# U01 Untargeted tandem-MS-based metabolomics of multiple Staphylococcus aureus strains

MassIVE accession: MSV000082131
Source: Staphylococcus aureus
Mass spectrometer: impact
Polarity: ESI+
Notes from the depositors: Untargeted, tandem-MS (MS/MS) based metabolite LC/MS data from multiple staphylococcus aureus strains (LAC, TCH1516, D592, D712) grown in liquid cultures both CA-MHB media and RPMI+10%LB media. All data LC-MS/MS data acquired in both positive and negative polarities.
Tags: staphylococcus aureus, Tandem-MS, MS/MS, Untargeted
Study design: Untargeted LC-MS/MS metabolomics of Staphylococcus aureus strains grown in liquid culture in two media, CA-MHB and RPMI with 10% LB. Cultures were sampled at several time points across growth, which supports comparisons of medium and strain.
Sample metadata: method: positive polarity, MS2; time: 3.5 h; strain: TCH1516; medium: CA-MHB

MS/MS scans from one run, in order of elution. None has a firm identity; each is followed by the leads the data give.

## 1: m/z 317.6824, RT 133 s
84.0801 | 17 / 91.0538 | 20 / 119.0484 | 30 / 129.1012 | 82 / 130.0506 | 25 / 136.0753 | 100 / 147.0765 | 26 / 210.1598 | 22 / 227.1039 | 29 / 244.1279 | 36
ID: Fragments with one fitting formula: 91.0538 C7H7+, 84.0801 C5H10N+.

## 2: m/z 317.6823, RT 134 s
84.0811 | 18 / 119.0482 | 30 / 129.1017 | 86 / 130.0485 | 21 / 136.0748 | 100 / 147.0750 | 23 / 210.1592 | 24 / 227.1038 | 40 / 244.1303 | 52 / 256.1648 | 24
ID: Fragments with one fitting formula: 84.0811 C5H10N+.

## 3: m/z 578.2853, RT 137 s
185.0918 | 26 (C8H13N2O3+) / 203.1016 | 14 (C8H15N2O4+) / 229.1546 | 100 (C11H21N2O3+) / 259.0747 | 15 / 268.1305 | 15 / 312.1918 | 23 / 332.1288 | 24 / 350.1385 | 19 (C13H24N3O6S+) / 376.1908 | 33 / 514.2863 | 25
ID: C24H44N5O9S+; most likely C24H43N5O9S as [M+H]+. No structure assigned.

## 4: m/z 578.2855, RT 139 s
185.0919 | 25 (C8H13N2O3+) / 203.1032 | 14 (C8H15N2O4+) / 229.1546 | 100 (C11H21N2O3+) / 230.1587 | 14 / 268.1298 | 16 / 312.1923 | 22 / 332.1287 | 20 (C13H22N3O5S+) / 350.1383 | 17 (C13H24N3O6S+) / 376.1909 | 30 / 514.2873 | 20
ID: C24H44N5O9S+; most likely C24H43N5O9S as [M+H]+. No structure assigned.

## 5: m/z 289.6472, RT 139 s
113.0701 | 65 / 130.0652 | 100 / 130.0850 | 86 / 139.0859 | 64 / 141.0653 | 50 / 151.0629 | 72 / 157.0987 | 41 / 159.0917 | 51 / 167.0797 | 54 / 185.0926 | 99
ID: Unknown.

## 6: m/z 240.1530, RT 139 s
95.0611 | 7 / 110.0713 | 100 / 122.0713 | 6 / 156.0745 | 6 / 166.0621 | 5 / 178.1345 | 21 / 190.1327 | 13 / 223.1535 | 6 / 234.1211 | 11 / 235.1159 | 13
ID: Fragments with one fitting formula: 95.0611 C5H7N2+. Ranked ion formulas (unconfirmed): C12H22N3S+ 0.37.

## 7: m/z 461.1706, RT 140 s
84.0440 | 9 (C4H6NO+) / 102.0549 | 19 (C4H8NO2+) / 155.0806 | 8 (C7H11N2O2+) / 167.0813 | 100 (C8H11N2O2+) / 168.0836 | 7 / 195.0776 | 6 (C6H15N2O3S+) / 201.0862 | 43 (C8H13N2O4+) / 215.0849 | 13 / 241.0811 | 5 (C10H13N2O5+) / 243.0793 | 8
ID: Best ion formula, uncertain: C18H29N4O8S+.

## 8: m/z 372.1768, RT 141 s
84.0451 | 29 (C4H6NO+) / 86.0972 | 12 (C5H12N+) / 102.0545 | 18 (C4H8NO2+) / 110.0718 | 8 / 129.0660 | 8 (C5H9N2O2+) / 130.0495 | 24 (C5H8NO3+) / 148.0601 | 28 (C5H10NO4+) / 197.1276 | 100 (C10H17N2O2+) / 198.1314 | 18 / 215.1401 | 6
ID: C16H26N3O7+; most likely C16H25N3O7 as [M+H]+. No structure assigned.
Chance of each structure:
CC(C)CC(NC(=O)C1CCC(=O)N1)C(=O)NC(CCC(=O)O)C(=O)O as [M+H]+ (in silico): 15%
Glu-Leu-Glu, CC(C)CC(NC(=O)C(N)CCC(=O)O)C(=O)NC(CCC(=O)O)C(=O)O as [M+H-H2O]+: 10%
something else: 75%

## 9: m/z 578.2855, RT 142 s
185.0921 | 31 (C8H13N2O3+) / 217.1190 | 36 (C9H17N2O4+) / 229.1549 | 100 (C11H21N2O3+) / 266.1246 | 19 / 312.1915 | 26 / 314.1709 | 46 / 332.1287 | 19 (C13H22N3O5S+) / 350.1388 | 19 (C13H24N3O6S+) / 376.1911 | 28 / 514.2880 | 20
ID: C24H44N5O9S+; most likely C24H43N5O9S as [M+H]+. No structure assigned. A better scan would help confirm this.

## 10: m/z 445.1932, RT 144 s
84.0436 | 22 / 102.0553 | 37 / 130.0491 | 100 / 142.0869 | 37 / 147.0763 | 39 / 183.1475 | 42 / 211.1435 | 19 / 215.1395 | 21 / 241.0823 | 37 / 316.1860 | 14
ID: Fragments with one fitting formula: 142.0869 C7H12NO2+, 130.0491 C5H8NO3+, 102.0553 C4H8NO2+.

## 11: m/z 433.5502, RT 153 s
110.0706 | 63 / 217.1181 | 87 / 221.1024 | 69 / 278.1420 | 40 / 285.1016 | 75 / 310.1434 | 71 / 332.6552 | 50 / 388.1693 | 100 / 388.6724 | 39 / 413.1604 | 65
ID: Unknown.

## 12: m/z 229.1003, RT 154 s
98.0630 | 2 / 125.0706 | 37 (C6H9N2O+) / 126.0757 | 3 / 153.1011 | 12 (C8H13N2O+) / 181.0967 | 100 (C9H13N2O2+) / 182.0985 | 11
ID: Tentatively cyclo(methionylpropyl), CSCCC1NC(=O)C2CCCN2C1=O or a related isomer (C10H16N2O2S, [M+H]+).
Chance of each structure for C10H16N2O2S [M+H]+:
cyclo(methionylpropyl), CSCCC1NC(=O)C2CCCN2C1=O: 59%
something else: 41%

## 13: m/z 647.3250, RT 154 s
217.1180 | 64 / 235.1187 | 12 (C11H15N4O2+) / 285.1015 | 15 / 304.1497 | 13 (C12H22N3O6+) / 314.1712 | 100 / 315.1748 | 15 / 363.1768 | 14 / 388.1714 | 24 (C16H26N3O8+) / 413.1603 | 16 / 493.2408 | 12
ID: C27H47N6O12+; most likely C27H46N6O12 as [M+H]+. No structure assigned. Class: Polypeptides. A better scan would help confirm this.

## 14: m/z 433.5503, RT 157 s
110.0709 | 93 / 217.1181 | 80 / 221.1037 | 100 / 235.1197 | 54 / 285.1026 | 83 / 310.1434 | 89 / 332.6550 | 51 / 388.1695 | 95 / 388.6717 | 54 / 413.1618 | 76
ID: No confident match or formula.

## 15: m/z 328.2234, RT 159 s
86.0953 | 4 (C5H12N+) / 110.0704 | 12 (C5H8N3+) / 116.0691 | 9 (C5H10NO2+) / 129.1018 | 9 (C6H13N2O+) / 183.1475 | 7 (C10H19N2O+) / 197.1278 | 11 (C10H17N2O2+) / 229.1538 | 100 (C11H21N2O3+) / 230.1585 | 11 / 231.1671 | 4 (C11H23N2O3+) / 244.1281 | 5 (C10H18N3O4+)
ID: C16H30N3O4+; most likely C16H29N3O4 as [M+H]+. No structure assigned.
Chance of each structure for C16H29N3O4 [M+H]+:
Diprotin B, CC(C)CC(NC(=O)C1CCCN1C(=O)C(N)C(C)C)C(=O)O: 30%
CCC(C)C(NC(=O)C1CCCN1C(=O)C(N)C(C)C)C(=O)O: 26%
something else: 44%
